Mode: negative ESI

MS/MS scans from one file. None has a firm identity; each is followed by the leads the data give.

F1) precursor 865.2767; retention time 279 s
69.0330:3 85.0281:25 89.0230:54 100.9866:3 113.0230:12 116.0101:4 117.0179:36 157.0131:7 189.0394:8 351.0865:3 352.0945:12[C20H16O6-•] 366.1103:17[C21H18O6-•] 367.1181:100[C21H19O6-] 513.1758:5[C27H29O10-]
Call: Tentative composition C40H49O21-. Confidence 0.58.
Possible structures for C40H50O21 [M-H]- (probability): COC(=O)C(O)C(OC(C)C(=O)O)OC1C(Oc2c(-c3ccc(OC)cc3)oc3c(CC=C(C)C)c(OC4OC(CO)C(O)C(O)C4O)cc(O)c3c2=O)OC(C)C(O)C1O (18%) | something else (82%)

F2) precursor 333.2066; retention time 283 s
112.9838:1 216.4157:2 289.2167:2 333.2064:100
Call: Tentative composition C20H29O4-. A better scan would help confirm this.

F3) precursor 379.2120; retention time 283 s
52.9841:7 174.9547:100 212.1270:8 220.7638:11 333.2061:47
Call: Ion formula C21H31O6-; adduct and structure open. Some main peaks are unassigned, so the spectrum may be mixed.

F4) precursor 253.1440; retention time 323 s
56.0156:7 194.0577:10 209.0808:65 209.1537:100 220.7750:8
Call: Ion C14H21O4-, likely [M-H]- of C14H22O4; structure open.

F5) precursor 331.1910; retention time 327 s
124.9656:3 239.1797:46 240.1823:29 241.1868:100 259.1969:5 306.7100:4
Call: Tentative composition C20H27O4-. Some main peaks are unassigned, so the spectrum may be mixed.

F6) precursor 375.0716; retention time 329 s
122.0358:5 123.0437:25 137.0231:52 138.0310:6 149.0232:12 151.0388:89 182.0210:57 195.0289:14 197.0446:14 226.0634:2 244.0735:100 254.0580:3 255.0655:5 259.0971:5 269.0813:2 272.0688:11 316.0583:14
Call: Ion C18H15O9-, likely [M-H]- of C18H16O9; structure open.

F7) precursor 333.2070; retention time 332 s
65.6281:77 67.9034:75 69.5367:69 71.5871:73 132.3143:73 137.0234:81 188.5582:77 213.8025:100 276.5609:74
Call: Tentative composition C20H29O4-. Some main peaks are unassigned, so the spectrum may be mixed.

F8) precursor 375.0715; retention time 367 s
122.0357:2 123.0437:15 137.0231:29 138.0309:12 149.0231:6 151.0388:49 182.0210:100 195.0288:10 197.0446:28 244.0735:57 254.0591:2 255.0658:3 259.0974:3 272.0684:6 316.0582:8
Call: Ion C18H15O9-, likely [M-H]- of C18H16O9; structure open.

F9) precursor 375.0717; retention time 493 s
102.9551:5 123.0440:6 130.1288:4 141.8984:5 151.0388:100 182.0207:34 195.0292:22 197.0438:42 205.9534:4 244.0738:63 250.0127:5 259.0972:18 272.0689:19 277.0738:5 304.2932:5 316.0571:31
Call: Ion C18H15O9-, likely [M-H]- of C18H16O9; structure open.
